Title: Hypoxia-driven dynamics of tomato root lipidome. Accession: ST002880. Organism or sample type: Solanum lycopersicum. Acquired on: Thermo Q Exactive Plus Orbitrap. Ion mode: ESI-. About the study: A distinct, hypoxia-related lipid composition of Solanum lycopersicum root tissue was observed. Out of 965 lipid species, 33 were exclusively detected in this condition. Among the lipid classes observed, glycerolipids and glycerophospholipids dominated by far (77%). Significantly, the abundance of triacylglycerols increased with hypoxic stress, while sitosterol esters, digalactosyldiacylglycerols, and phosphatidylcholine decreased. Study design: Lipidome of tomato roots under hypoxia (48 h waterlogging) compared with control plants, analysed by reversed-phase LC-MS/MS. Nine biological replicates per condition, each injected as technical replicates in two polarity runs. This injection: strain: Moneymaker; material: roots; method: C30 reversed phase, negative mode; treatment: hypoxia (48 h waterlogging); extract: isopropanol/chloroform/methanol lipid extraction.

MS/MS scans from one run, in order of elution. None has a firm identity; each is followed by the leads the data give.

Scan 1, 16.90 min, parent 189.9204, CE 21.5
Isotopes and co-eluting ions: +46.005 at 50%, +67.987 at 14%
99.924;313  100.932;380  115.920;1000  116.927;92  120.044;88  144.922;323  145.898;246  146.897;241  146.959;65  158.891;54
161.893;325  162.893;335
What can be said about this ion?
Reads as inorganic or metal-containing ion.

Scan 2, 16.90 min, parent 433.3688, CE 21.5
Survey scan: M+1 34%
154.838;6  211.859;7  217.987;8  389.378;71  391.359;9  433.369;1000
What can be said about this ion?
Likely formula C28H50O3 ([M-H]-, ion C28H49O3-).
Assigned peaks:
  m/z 389.378 C27H49O- (CO2 lost)
  m/z 391.359 C26H47O2- (C2H2O lost)
  m/z 433.369 C28H49O3- precursor

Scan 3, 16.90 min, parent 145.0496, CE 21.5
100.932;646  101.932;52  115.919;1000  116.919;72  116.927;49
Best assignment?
Reads as inorganic or metal-containing ion. The spectrum may be mixed.

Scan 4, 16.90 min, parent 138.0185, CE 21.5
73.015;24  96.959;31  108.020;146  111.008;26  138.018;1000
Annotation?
Reads as inorganic or metal-containing ion. This scan alone may not settle the call.

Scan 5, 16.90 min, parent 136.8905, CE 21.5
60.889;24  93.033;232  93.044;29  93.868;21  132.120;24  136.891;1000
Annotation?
Reads as inorganic or metal-containing ion. This scan alone may not settle the call. The spectrum may be mixed.

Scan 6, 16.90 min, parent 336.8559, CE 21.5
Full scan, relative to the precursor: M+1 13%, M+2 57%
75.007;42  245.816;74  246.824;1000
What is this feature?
Reads as inorganic or metal-containing ion.

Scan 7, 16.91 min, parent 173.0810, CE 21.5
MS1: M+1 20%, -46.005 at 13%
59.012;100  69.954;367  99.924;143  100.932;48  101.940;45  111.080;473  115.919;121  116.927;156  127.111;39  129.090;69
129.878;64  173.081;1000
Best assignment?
Reads as inorganic or metal-containing ion. This scan alone may not settle the call.

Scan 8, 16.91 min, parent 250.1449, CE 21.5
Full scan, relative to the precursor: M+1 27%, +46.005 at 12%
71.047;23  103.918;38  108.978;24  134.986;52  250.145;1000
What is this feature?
Reads as inorganic or metal-containing ion. This scan alone may not settle the call.

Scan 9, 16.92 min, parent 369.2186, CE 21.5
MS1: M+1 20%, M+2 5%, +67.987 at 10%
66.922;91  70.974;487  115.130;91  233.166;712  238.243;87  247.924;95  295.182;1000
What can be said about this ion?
The ion is C22H29N2O3-. This scan alone may not settle the call.
Assigned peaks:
  m/z 233.166 C14H21N2O-
  m/z 295.182 C19H23N2O- (C3H6O2 lost)

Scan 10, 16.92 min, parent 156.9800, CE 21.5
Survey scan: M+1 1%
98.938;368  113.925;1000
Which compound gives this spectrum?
Reads as inorganic or metal-containing ion.

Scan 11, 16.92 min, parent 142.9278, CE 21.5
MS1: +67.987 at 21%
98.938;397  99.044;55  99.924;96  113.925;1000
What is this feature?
Reads as inorganic or metal-containing ion.

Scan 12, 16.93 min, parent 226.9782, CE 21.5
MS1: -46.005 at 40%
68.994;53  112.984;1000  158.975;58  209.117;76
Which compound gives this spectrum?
Reads as inorganic or metal-containing ion. This scan alone may not settle the call.

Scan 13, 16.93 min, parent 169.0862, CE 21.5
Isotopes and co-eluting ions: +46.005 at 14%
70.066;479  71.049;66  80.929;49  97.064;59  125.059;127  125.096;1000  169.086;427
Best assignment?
Neutral losses: CO2 to 125.096.

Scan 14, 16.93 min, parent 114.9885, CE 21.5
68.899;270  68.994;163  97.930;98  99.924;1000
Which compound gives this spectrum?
Reads as inorganic or metal-containing ion. The spectrum may be mixed.

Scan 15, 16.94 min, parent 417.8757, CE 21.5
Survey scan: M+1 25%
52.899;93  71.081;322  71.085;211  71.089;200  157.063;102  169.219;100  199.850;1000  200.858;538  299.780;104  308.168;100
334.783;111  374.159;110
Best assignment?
Reads as inorganic or metal-containing ion.

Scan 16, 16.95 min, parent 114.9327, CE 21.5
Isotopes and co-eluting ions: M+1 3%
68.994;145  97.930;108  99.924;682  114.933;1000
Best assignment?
Reads as inorganic or metal-containing ion. This scan alone may not settle the call.
